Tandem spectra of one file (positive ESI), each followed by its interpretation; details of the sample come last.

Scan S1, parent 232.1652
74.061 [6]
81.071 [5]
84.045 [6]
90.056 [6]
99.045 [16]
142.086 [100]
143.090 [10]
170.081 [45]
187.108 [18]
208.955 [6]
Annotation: Losses from the precursor: C2H7N to 187.108. By mass alone: 142.086 C7H12NO2+, 99.045 C5H7O2+, 90.056 C3H8NO2+, 84.045 C4H6NO+. Ranked ion formulas (unconfirmed): C10H22N3O3+, score 0.12. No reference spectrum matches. Observed at 32 s.

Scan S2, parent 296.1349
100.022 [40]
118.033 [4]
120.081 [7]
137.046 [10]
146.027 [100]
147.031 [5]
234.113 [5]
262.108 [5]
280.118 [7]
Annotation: Best ion formula, uncertain: C12H18N5O4+. This scan alone may not settle the call. Much of the strong signal is not assigned to this ion. Observed at 36 s.

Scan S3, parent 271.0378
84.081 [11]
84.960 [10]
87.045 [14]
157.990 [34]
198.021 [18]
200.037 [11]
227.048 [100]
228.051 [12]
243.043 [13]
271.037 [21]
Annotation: Losses from the precursor: CO to 243.043, CO2 to 227.048. By mass alone: 87.045 C4H7O2+. No formula scored well. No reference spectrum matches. Observed at 60 s.

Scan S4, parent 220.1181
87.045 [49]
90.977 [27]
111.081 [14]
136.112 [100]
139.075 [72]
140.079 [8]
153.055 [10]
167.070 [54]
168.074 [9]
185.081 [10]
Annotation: Ion C9H18NO5+, likely [M+NH4]+ of C9H14O5; structure open. Observed at 125 s.
Annotated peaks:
87.045 C4H7O2+
111.081 C7H11O+
139.075 C8H11O2+ loss of CH7NO3
153.055 C8H9O3+ loss of CH9NO2
167.070 C9H11O3+ loss of 2 H2O + NH3
185.081 C9H13O4+ loss of H2O + NH3
Ranked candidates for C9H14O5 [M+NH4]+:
5-oxononanedioic acid, O=C(O)CCCC(=O)CCCC(=O)O (0.12)
other (0.88)

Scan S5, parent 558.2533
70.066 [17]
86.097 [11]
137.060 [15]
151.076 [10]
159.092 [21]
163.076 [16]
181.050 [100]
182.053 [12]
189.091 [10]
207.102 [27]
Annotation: By mass alone: 159.092 C10H11N2+, 137.060 C8H9O2+, 86.097 C5H12N+. Often a marker: 159.092 (tryptophan immonium); isomers are possible. No formula scored well. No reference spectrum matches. Observed at 159 s.

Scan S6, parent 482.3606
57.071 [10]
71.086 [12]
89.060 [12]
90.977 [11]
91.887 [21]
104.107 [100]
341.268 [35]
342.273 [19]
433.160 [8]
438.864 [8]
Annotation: A weak lead: LPC O-16:0, C24H52NO6P, [M+H]+. This scan alone may not settle the call. Observed at 326 s.
Annotated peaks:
57.071 C4H9+
71.086 C5H11+
104.107 C5H14NO+

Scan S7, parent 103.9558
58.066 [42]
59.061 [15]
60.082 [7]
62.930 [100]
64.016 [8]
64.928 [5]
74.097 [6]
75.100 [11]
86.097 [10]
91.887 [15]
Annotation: No formula scored well. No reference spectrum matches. Observed at 496 s.

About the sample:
Sample origin: Homo sapiens
MS platform: Q Exactive
Study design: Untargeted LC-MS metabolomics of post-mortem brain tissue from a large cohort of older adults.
Sample: material: brain tissue
Dataset: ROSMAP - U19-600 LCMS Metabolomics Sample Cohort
Keywords: brain
Accession: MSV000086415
